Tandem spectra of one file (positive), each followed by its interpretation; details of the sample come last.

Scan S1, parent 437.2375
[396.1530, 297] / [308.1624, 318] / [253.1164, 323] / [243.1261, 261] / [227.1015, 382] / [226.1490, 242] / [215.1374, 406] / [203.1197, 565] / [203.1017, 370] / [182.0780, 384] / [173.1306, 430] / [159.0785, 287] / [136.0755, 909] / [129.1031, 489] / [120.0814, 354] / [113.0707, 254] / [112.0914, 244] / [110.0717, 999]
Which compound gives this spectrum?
Fragments with one fitting formula: 120.0814 C8H10N+, 113.0707 C5H9N2O+. Possible markers: 120.0814 (phenylalanine immonium). Elutes at 3.2 min.

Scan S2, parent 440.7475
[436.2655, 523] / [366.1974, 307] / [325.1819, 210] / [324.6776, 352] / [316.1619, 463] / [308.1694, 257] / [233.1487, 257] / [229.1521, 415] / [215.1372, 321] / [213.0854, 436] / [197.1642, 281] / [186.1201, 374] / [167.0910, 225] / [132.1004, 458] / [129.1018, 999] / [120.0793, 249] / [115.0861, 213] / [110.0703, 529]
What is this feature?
Fragments with one fitting formula: 115.0861 C5H11N2O+, 110.0703 C5H8N3+. Possible markers: 110.0703 (histidine immonium). Elutes at 3.2 min.

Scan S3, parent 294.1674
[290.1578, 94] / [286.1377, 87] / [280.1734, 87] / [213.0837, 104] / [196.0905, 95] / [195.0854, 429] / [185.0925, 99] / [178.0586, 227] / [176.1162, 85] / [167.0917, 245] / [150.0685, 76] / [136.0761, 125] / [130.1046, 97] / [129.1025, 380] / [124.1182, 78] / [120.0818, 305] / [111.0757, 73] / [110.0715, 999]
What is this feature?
Fragments with one fitting formula: 129.1025 C6H13N2O+. Elutes at 3.2 min.

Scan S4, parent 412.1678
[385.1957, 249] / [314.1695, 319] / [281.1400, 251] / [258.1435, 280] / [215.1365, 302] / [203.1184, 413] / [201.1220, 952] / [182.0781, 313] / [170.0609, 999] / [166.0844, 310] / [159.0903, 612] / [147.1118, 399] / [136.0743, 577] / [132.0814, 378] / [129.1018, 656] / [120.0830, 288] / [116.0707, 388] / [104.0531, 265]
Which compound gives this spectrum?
Fragments with one fitting formula: 147.1118 C6H15N2O2+, 132.0814 C9H10N+, 116.0707 C5H10NO2+. Elutes at 3.3 min.

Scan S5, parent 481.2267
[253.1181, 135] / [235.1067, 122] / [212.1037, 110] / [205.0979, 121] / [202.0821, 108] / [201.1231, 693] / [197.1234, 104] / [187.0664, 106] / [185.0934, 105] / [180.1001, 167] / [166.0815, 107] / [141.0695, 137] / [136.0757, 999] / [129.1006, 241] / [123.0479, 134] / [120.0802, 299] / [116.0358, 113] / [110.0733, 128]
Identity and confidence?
Fragments with one fitting formula: 141.0695 C11H9+, 136.0757 C8H10NO+, 120.0802 C8H10N+. Possible markers: 136.0757 (tyrosine immonium), 120.0802 (phenylalanine immonium). Elutes at 3.3 min.

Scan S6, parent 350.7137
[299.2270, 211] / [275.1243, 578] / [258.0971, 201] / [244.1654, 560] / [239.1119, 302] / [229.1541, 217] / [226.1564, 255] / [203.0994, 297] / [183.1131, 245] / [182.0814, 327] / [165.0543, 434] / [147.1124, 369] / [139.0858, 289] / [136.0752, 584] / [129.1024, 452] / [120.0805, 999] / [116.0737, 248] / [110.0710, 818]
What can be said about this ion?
Fragments with one fitting formula: 129.1024 C6H13N2O+, 120.0805 C8H10N+. Possible markers: 120.0805 (phenylalanine immonium). Elutes at 3.3 min.

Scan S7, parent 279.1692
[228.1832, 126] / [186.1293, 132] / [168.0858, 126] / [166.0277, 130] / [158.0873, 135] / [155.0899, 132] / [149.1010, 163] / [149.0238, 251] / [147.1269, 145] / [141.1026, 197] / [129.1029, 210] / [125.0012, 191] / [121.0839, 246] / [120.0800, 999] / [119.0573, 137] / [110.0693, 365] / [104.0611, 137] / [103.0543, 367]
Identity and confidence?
Tentative composition C15H23N2O3+. Elutes at 3.3 min.

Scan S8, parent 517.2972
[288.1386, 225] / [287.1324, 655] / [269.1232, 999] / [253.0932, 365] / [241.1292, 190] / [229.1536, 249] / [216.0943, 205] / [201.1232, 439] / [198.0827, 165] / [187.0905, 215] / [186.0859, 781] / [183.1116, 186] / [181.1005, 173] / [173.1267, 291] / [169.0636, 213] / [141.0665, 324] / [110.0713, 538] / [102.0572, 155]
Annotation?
No confident match or formula. Elutes at 3.3 min.

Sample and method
Organism or sample type: Homo sapiens
Instrument: maXis
Treatment: uncultured sputum
Material: cystic fibrosis sputum
Clinical group: cystic fibrosis
Title: WinCF pH Experiment Dec 2015
